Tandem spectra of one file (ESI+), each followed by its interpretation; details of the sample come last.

MsmsSpectrum(title=1, prec_mz=241.1184, charge_state="1+", MZ=np.array([55.0549, 68.0500, 69.0704, 72.0811, 84.0809, 86.0965, 129.1024, 130.0863, 134.0965, 135.1001, 140.0703, 149.0962, 159.0808, 177.0902, 182.1178, 195.1016, 197.1285, 198.1320, 205.0860, 223.0958]), intensity=np.array([2, 4, 2, 2, 34, 6, 24, 19, 100, 11, 2, 2, 2, 8, 5, 7, 57, 7, 5, 7]), assignment=["", "", "", "", "C5H10N+ (C6H7NO4 lost)", "C5H12N+ (C6H5NO4 lost)", "C6H13N2O+ (C5H4O3 lost)", "C6H12NO2+ (C5H5NO2 lost)", "C9H12N+ (C2H5NO4 lost)", "", "", "", "", "", "C10H16NO2+ (CHNO2 lost)", "", "C10H17N2O2+ (CO2 lost)", "", "", ""])
Call: C11H17N2O4+; most likely C11H16N2O4 as [M+H]+. No structure assigned. Likely class: Carboxylic acids and derivatives. Estimated probability 0.88. Eluted at 88 s.
Structure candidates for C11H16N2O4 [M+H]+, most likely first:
- 0.12 NC(CCCCn1cccc1C(=O)O)C(=O)O (in silico)
- 0.88 not listed

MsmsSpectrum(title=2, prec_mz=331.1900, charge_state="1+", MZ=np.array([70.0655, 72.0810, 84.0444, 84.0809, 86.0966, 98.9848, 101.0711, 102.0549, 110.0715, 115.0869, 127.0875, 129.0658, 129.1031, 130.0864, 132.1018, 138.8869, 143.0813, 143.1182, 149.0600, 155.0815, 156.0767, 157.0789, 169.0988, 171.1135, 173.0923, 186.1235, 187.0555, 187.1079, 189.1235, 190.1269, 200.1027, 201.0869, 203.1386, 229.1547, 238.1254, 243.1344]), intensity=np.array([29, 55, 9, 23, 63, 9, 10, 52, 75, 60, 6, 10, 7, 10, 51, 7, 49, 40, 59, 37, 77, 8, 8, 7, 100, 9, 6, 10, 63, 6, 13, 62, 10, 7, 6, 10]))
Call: Low-mass fragments fit 143.0813 C6H11N2O2+, 129.1031 C6H13N2O+, 127.0875 C6H11N2O+, 115.0869 C5H11N2O+, 102.0549 C4H8NO2+, 101.0711 C4H9N2O+, 86.0966 C5H12N+, 84.0809 C5H10N+, 84.0444 C4H6NO+, 72.0810 C4H10N+, 70.0655 C4H8N+. Eluted at 72 s.

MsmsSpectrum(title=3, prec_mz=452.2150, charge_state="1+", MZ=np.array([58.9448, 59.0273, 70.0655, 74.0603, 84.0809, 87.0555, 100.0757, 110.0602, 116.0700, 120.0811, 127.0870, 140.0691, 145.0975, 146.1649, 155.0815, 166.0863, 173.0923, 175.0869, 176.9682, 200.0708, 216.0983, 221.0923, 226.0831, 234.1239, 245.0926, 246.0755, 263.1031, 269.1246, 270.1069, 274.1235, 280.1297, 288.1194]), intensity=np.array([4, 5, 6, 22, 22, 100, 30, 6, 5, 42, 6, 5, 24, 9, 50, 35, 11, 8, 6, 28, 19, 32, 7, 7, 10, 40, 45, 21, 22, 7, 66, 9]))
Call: Low-mass fragments fit 146.1649 C7H20N3+, 120.0811 C8H10N+, 116.0700 C5H10NO2+, 87.0555 C3H7N2O+, 84.0809 C5H10N+, 74.0603 C3H8NO+, 70.0655 C4H8N+. Eluted at 83 s.

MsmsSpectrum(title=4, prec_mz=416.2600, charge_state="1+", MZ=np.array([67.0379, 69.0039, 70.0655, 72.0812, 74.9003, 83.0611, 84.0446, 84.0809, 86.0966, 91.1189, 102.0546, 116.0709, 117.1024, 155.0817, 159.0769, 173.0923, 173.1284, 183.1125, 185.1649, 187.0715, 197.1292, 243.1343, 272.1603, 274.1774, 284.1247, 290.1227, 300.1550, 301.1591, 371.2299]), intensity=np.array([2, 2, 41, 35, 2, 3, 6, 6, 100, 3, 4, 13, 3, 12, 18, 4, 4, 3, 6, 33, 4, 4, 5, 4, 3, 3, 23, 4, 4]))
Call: Low-mass fragments fit 116.0709 C5H10NO2+, 86.0966 C5H12N+, 84.0809 C5H10N+, 84.0446 C4H6NO+, 72.0812 C4H10N+, 70.0655 C4H8N+. Eluted at 80 s.

MsmsSpectrum(title=5, prec_mz=163.0423, charge_state="1+", MZ=np.array([56.9653, 57.0340, 61.0111, 62.0144, 69.0339, 75.0266, 76.0300, 80.9453, 84.9599, 97.0285, 98.0319, 98.9555, 102.9704, 103.0213, 105.0334, 114.9562, 115.0390, 116.9660, 117.0698, 117.9797, 119.0493, 119.9751, 134.0600, 136.0756, 138.9858, 139.9822, 140.9819, 143.9970, 145.0317, 146.0602, 147.0441, 163.0414]), intensity=np.array([3, 2, 100, 3, 7, 84, 3, 13, 30, 26, 2, 3, 4, 9, 5, 2, 2, 20, 2, 3, 2, 2, 3, 5, 4, 73, 8, 5, 15, 5, 5, 7]), assignment=["", "", "C2H5S+ (C4H6O3 lost)", "", "C4H5O+ (C2H6O2S lost)", "C3H7S+ (C3H4O3 lost)", "", "", "", "C5H5O2+ (CH6OS lost)", "", "", "", "C4H7OS+ (C2H4O2 lost)", "", "", "", "", "", "", "", "", "", "", "", "", "", "", "C6H9O2S+ (H2O lost)", "", "", "precursor"])
Call: Tentatively 5-methylsulfanyl-3-oxopentanoic acid, CSCCC(=O)CC(=O)O (C6H10O3S, [M+H]+). Estimated probability 0.53. Eluted at 79 s.
Structure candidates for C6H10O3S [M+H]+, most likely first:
- 0.53 5-methylsulfanyl-3-oxopentanoic acid, CSCCC(=O)CC(=O)O
- 0.47 not listed

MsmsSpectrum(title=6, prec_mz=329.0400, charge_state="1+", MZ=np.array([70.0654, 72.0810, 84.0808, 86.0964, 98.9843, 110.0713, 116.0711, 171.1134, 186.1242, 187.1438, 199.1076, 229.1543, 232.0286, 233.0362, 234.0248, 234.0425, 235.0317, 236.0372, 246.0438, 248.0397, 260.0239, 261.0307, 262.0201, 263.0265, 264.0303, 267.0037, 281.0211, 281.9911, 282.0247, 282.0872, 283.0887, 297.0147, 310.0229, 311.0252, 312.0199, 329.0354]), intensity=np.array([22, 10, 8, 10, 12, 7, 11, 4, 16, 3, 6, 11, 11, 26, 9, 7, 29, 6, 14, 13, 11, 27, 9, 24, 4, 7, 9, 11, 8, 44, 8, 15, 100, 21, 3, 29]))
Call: Losses from the precursor: CH4O to 297.0147. Low-mass fragments fit 116.0711 C5H10NO2+, 86.0964 C5H12N+, 84.0808 C5H10N+, 72.0810 C4H10N+, 70.0654 C4H8N+. Eluted at 84 s.

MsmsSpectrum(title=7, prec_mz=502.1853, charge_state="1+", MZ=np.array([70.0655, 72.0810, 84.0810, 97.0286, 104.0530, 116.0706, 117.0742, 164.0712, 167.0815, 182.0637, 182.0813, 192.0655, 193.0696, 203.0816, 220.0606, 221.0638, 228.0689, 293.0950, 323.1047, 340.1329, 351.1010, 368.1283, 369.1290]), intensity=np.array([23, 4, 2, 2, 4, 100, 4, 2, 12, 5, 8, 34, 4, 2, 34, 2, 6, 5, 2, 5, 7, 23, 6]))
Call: Low-mass fragments fit 116.0706 C5H10NO2+, 70.0655 C4H8N+. Eluted at 100 s.

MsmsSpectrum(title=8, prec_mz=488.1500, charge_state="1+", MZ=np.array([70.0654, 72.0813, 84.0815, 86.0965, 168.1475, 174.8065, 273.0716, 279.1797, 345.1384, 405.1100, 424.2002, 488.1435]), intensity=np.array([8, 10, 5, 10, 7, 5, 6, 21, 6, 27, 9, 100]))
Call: Low-mass fragments fit 86.0965 C5H12N+, 84.0815 C5H10N+, 72.0813 C4H10N+, 70.0654 C4H8N+. Eluted at 83 s.

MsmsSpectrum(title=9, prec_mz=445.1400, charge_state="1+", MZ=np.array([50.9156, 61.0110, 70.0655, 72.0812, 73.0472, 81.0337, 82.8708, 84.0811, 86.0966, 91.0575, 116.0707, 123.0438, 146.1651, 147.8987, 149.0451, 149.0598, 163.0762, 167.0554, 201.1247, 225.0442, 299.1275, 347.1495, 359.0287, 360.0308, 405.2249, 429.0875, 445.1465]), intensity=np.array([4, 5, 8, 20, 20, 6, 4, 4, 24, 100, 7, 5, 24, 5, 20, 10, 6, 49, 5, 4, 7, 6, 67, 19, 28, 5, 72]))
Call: Low-mass fragments fit 146.1651 C7H20N3+, 116.0707 C5H10NO2+, 86.0966 C5H12N+, 72.0812 C4H10N+, 70.0655 C4H8N+. Eluted at 80 s.

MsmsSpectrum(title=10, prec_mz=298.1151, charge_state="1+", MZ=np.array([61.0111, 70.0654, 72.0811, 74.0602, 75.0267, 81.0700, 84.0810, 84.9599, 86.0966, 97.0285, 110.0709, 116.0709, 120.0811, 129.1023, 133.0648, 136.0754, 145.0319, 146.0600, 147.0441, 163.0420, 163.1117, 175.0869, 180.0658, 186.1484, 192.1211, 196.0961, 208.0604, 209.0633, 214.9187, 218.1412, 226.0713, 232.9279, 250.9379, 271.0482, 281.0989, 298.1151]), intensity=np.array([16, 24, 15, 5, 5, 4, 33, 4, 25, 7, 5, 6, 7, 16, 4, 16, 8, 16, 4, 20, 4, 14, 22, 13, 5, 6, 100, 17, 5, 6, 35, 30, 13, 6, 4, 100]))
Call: Low-mass fragments fit 120.0811 C8H10N+, 116.0709 C5H10NO2+, 86.0966 C5H12N+, 84.0810 C5H10N+, 72.0811 C4H10N+, 70.0654 C4H8N+. Eluted at 85 s.

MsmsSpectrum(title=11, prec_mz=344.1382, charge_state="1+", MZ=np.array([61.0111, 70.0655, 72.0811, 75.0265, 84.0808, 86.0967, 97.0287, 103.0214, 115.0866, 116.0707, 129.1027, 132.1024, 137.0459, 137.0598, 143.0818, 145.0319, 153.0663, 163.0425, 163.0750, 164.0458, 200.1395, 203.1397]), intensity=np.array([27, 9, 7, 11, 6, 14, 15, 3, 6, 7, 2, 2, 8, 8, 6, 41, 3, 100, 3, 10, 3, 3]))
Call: Low-mass fragments fit 116.0707 C5H10NO2+, 115.0866 C5H11N2O+, 86.0967 C5H12N+, 84.0808 C5H10N+, 72.0811 C4H10N+, 70.0655 C4H8N+. Eluted at 77 s.

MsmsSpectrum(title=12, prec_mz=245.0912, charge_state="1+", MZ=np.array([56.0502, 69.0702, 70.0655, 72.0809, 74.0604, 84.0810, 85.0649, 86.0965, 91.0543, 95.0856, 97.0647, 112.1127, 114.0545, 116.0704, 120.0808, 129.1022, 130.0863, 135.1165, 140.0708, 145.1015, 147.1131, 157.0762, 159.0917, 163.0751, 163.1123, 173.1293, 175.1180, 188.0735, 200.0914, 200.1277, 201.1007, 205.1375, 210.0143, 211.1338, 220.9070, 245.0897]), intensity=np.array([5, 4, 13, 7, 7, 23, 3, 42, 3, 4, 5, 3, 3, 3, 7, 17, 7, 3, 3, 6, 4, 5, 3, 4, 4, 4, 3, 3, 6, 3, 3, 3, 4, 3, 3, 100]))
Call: Tentative formulas, best first: C13H13N2O3+ 0.27. Low-mass fragments fit 159.0917 C10H11N2+, 145.1015 C11H13+, 120.0808 C8H10N+, 116.0704 C5H10NO2+, 114.0545 C5H8NO2+, 95.0856 C7H11+, 91.0543 C7H7+, 86.0965 C5H12N+, 84.0810 C5H10N+, 74.0604 C3H8NO+, 72.0809 C4H10N+, 70.0655 C4H8N+, 69.0702 C5H9+, 56.0502 C3H6N+. Eluted at 84 s.

MsmsSpectrum(title=13, prec_mz=266.1400, charge_state="1+", MZ=np.array([55.0549, 56.0501, 69.0701, 70.0655, 72.0812, 74.0604, 83.0492, 84.0809, 84.9599, 86.0966, 92.9829, 93.0705, 97.0651, 98.9843, 101.0598, 109.0764, 109.1012, 113.9641, 120.0808, 122.0714, 129.1025, 131.9750, 136.0760, 143.1182, 151.0486, 162.0547, 166.0865, 179.0703, 190.0490, 196.0966, 207.1134, 219.1151, 220.9052, 247.1081, 249.1247, 266.1366]), intensity=np.array([21, 7, 5, 30, 20, 8, 7, 33, 8, 73, 6, 8, 7, 8, 28, 6, 7, 38, 6, 23, 13, 5, 36, 9, 6, 6, 77, 24, 6, 50, 33, 5, 7, 10, 6, 100]), assignment=["C4H7+", "C3H6N+", "C5H9+ (C9H11NO4 lost)", "C4H8N+ (C10H12O4 lost)", "C4H10N+ (C10H10O4 lost)", "C3H8NO+ (C11H12O3 lost)", "C5H7O+ (C9H13NO3 lost)", "C5H10N+ (C9H10O4 lost)", "", "C5H12N+ (C9H8O4 lost)", "", "C7H9+ (C7H11NO4 lost)", "C6H9O+ (C8H11NO3 lost)", "", "C5H9O2+ (C9H11NO2 lost)", "", "C8H13+ (C6H7NO4 lost)", "", "C8H10N+ (C6H10O4 lost)", "", "", "", "C8H10NO+ (C6H10O3 lost)", "", "", "C9H8NO2+ (C5H12O2 lost)", "C9H12NO2+ (C5H8O2 lost)", "C10H11O3+ (C4H9NO lost)", "", "C10H14NO3+ (C4H6O lost)", "", "", "", "", "", "precursor"])
Call: Best ion formula, uncertain: C14H20NO4+. A better scan would help confirm this. Estimated probability 0.65. Eluted at 79 s.

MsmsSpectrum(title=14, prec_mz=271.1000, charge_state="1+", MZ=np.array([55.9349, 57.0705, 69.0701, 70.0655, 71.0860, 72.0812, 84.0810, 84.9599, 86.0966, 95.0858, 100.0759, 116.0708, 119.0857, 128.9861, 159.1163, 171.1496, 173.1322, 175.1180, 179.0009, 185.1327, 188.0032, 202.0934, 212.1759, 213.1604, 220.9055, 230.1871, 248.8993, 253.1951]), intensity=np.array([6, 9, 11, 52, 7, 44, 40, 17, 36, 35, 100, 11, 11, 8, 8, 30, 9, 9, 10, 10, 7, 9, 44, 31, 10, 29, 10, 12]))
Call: Low-mass fragments fit 173.1322 C13H17+, 159.1163 C12H15+, 119.0857 C9H11+, 116.0708 C5H10NO2+, 95.0858 C7H11+, 71.0860 C5H11+, 70.0655 C4H8N+, 69.0701 C5H9+, 57.0705 C4H9+. Eluted at 72 s.

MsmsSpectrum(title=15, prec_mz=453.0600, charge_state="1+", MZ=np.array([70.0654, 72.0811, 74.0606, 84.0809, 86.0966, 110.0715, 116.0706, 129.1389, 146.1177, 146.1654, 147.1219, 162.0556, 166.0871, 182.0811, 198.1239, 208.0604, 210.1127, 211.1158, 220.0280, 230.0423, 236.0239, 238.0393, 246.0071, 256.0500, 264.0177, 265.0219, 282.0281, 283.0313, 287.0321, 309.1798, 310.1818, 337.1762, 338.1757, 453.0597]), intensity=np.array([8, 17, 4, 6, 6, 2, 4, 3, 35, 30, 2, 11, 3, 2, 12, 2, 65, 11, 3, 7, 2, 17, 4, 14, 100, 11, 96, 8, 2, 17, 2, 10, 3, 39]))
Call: Low-mass fragments fit 146.1654 C7H20N3+, 86.0966 C5H12N+, 84.0809 C5H10N+, 72.0811 C4H10N+, 70.0654 C4H8N+. Eluted at 95 s.

MsmsSpectrum(title=16, prec_mz=300.2015, charge_state="1+", MZ=np.array([70.0655, 72.0811, 84.0810, 86.0602, 86.0966, 87.0441, 89.0598, 90.0628, 116.0706, 122.0715, 133.0142, 133.0860, 134.0896, 139.0390, 146.0602, 157.1331, 165.0185, 177.1123, 182.1179, 183.0292, 195.1232, 219.1022, 239.1481, 271.1053, 283.1748, 284.1780]), intensity=np.array([7, 4, 4, 3, 12, 5, 100, 5, 11, 3, 2, 53, 3, 5, 6, 4, 9, 15, 3, 12, 3, 3, 2, 2, 44, 7]), assignment=["", "", "", "", "", "C4H7O2+", "C4H9O2+", "", "", "", "", "C6H13O3+ (C6H17NO4 lost)", "", "C7H7O3+ (C5H23NO4 lost)", "", "", "", "", "", "", "", "", "", "", "C12H27O7+ (NH3 lost)", ""])
Call: [M+NH4]+ of C12H26O7, probably Hexaethylene glycol, OCCOCCOCCOCCOCCOCCO. Likely class: Organooxygen compounds. Estimated probability 0.90. Eluted at 95 s.
Structure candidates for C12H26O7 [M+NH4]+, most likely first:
- 0.90 Hexaethylene glycol, OCCOCCOCCOCCOCCOCCO
- 0.10 not listed

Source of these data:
Organism: Rattus norvegicus
Mass spectrometer: Q Exactive
Preparation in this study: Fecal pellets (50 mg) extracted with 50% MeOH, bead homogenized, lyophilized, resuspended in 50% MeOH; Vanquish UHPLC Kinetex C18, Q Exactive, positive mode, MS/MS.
Material: feces
Title: ONR RatStudy
